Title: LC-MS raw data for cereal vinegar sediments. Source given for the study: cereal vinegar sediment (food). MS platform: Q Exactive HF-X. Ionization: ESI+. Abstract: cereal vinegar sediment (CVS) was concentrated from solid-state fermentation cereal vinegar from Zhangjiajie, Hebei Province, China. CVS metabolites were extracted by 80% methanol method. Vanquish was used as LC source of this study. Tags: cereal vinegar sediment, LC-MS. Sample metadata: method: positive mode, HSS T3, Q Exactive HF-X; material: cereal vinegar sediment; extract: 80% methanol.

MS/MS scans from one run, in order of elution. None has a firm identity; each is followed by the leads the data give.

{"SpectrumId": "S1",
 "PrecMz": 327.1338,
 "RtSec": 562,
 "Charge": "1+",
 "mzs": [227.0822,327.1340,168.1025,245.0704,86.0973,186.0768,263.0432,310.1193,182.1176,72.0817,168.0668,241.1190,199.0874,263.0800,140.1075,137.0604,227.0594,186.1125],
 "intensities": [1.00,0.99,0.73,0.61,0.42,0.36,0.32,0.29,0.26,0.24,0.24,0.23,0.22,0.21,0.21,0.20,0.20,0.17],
 "annotation": ["C13H11N2O2+","C18H19N2O4+ (precursor)","C9H14NO2+","","C5H12N+","C8H12NO4+","","","","C4H10N+","C8H10NO3+","","C12H11N2O+","","C8H14NO+","C8H9O2+","C13H9NO3+•",""]}
ID: Best ion formula, uncertain: C18H19N2O4+. Confidence 0.51.

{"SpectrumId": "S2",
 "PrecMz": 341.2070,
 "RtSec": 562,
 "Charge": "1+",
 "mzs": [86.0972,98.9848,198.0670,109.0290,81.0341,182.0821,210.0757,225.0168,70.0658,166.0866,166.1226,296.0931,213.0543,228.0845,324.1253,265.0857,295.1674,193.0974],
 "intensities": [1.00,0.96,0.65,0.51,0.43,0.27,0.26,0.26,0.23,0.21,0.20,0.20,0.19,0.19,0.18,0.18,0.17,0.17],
 "annotation": ["C5H12N+","","","C6H5O2+","C5H5O+","C9H12NO3+","","","C4H8N+","C9H12NO2+","C10H16NO+","","","","","","C15H23N2O4+ (C2H6O lost)","C10H13N2O2+"]}
ID: Best ion formula, uncertain: C17H29N2O5+. Confidence 0.78.

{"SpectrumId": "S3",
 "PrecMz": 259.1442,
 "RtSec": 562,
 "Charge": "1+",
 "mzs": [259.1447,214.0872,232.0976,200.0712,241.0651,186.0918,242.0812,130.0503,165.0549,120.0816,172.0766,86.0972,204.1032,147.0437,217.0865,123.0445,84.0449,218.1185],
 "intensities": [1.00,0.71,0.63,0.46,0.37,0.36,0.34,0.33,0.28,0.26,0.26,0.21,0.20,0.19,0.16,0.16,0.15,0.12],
 "annotation": ["C15H19N2O2+ (precursor)","C13H12NO2+ (C2H7N lost)","","C12H10NO2+ (C3H9N lost)","","C12H12NO+ (C3H7NO lost)","","","","C8H10N+","C11H10NO+ (C4H9NO lost)","C5H12N+","C12H14NO2+ (C3H5N lost)","","","C7H7O2+","C4H6NO+","C13H16NO2+ (C2H3N lost)"]}
ID: Best ion formula, uncertain: C15H19N2O2+. May be an in-source fragment. Confidence 0.57.

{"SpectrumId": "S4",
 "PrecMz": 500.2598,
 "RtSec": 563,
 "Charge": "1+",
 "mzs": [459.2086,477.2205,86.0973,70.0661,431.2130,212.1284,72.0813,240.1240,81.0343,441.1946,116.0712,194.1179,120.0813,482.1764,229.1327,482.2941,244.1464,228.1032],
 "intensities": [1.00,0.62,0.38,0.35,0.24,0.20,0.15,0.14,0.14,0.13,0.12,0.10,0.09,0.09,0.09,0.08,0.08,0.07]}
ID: By mass alone: 120.0813 C8H10N+, 116.0712 C5H10NO2+, 86.0973 C5H12N+, 81.0343 C5H5O+, 72.0813 C4H10N+. Often a marker: 86.0973 (leucine or isoleucine immonium); isomers are possible.

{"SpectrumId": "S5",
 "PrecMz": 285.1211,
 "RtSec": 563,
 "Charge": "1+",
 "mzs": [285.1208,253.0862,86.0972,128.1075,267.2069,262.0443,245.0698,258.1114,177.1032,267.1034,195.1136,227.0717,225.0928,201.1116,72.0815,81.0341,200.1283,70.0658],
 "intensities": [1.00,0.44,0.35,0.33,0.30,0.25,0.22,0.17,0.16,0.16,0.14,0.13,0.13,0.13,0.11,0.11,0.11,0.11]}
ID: Neutral losses: HCN to 258.1114. By mass alone: 128.1075 C7H14NO+, 86.0972 C5H12N+, 81.0341 C5H5O+, 72.0815 C4H10N+, 70.0658 C4H8N+. Often a marker: 86.0972 (leucine or isoleucine immonium), 70.0658 (proline immonium); isomers are possible.

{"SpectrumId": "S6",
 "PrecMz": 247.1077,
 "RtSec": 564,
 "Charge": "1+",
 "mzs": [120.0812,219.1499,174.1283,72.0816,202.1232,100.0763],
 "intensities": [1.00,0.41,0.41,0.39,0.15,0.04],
 "annotation": ["C8H10N+","","","C4H10N+","",""]}
ID: Ion C13H15N2O3+, likely [M+H]+ of C13H14N2O3; structure open. Confidence 0.82.

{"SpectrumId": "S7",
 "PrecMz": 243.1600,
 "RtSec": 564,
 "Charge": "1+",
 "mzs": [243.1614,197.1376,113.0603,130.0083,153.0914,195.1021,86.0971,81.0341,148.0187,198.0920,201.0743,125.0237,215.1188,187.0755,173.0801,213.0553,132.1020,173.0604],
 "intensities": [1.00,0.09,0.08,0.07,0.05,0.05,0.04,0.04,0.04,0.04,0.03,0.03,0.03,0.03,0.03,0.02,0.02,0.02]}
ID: By mass alone: 113.0603 C6H9O2+, 86.0971 C5H12N+, 81.0341 C5H5O+. Often a marker: 86.0971 (leucine or isoleucine immonium); isomers are possible.

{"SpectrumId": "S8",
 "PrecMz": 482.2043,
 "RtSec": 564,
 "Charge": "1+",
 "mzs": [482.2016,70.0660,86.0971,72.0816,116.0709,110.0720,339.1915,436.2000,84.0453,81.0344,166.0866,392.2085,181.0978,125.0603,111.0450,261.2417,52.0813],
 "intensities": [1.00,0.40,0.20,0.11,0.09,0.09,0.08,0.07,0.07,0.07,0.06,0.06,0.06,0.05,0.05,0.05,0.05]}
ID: Neutral losses: CH2O2 to 436.2000. By mass alone: 125.0603 C7H9O2+, 116.0709 C5H10NO2+, 111.0450 C6H7O2+, 110.0720 C5H8N3+, 86.0971 C5H12N+, 84.0453 C4H6NO+, 81.0344 C5H5O+, 72.0816 C4H10N+. Often a marker: 110.0720 (histidine immonium), 86.0971 (leucine or isoleucine immonium), 84.0453 (glutamate or glutamine fragment); isomers are possible.

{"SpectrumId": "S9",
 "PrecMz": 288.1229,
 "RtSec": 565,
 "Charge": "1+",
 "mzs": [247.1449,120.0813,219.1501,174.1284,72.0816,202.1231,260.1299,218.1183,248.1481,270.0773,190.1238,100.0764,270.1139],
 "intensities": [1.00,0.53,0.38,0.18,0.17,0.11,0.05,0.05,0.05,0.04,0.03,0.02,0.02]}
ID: Best ion formula, uncertain: C16H18NO4+. May be an in-source fragment. Much of the strong signal is not assigned to this ion.

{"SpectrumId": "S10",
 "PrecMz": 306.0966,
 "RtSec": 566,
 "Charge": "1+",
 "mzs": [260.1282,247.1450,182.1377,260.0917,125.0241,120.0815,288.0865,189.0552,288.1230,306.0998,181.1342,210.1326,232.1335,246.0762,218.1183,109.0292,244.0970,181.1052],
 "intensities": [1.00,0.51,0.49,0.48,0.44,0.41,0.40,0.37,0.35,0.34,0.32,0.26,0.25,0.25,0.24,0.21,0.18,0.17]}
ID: Neutral losses: H2O to 288.0865, CH2O2 to 260.0917, C2H4O2 to 246.0762. By mass alone: 125.0241 C6H5O3+, 120.0815 C8H10N+, 109.0292 C6H5O2+. Often a marker: 120.0815 (phenylalanine immonium); isomers are possible.

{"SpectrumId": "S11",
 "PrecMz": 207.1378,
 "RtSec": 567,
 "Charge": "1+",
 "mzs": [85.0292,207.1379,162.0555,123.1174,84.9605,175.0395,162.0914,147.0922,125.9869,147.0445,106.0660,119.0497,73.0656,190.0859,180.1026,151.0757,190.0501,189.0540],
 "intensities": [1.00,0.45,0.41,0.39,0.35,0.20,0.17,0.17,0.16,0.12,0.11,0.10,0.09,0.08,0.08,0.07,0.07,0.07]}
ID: Composition C13H19O2+; not identified further.

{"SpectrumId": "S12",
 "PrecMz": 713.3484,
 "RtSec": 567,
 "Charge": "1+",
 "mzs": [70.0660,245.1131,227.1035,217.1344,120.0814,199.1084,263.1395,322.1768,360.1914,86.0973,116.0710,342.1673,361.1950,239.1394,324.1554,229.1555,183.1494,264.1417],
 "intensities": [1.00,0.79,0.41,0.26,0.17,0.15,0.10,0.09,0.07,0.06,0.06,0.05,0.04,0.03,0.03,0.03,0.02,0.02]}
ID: By mass alone: 120.0814 C8H10N+, 116.0710 C5H10NO2+, 86.0973 C5H12N+, 70.0660 C4H8N+. Often a marker: 120.0814 (phenylalanine immonium), 70.0660 (proline immonium); isomers are possible.

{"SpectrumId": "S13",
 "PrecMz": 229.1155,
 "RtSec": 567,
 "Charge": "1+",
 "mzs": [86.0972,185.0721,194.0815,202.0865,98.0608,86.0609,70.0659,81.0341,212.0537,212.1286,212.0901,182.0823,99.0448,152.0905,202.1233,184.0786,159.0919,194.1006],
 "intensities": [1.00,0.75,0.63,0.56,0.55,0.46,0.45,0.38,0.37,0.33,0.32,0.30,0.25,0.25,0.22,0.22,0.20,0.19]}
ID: Neutral losses: NH3 to 212.0901. By mass alone: 86.0972 C5H12N+, 86.0609 C4H8NO+, 70.0659 C4H8N+. Often a marker: 86.0972 (leucine or isoleucine immonium), 70.0659 (proline immonium); isomers are possible.

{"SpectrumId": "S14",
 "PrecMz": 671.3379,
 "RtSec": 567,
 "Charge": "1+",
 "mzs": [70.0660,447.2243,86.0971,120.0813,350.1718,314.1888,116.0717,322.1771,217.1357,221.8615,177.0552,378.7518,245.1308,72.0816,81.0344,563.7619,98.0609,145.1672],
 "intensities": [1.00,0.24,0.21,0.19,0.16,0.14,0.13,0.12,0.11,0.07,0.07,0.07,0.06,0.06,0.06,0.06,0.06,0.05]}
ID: By mass alone: 120.0813 C8H10N+, 116.0717 C5H10NO2+, 98.0609 C5H8NO+, 86.0971 C5H12N+, 81.0344 C5H5O+, 72.0816 C4H10N+, 70.0660 C4H8N+. Often a marker: 120.0813 (phenylalanine immonium), 86.0971 (leucine or isoleucine immonium), 70.0660 (proline immonium); isomers are possible.

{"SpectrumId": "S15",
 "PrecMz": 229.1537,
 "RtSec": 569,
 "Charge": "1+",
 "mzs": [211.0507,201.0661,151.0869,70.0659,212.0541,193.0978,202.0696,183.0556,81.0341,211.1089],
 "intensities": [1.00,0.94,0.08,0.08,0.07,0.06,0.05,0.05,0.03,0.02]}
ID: By mass alone: 70.0659 C4H8N+.
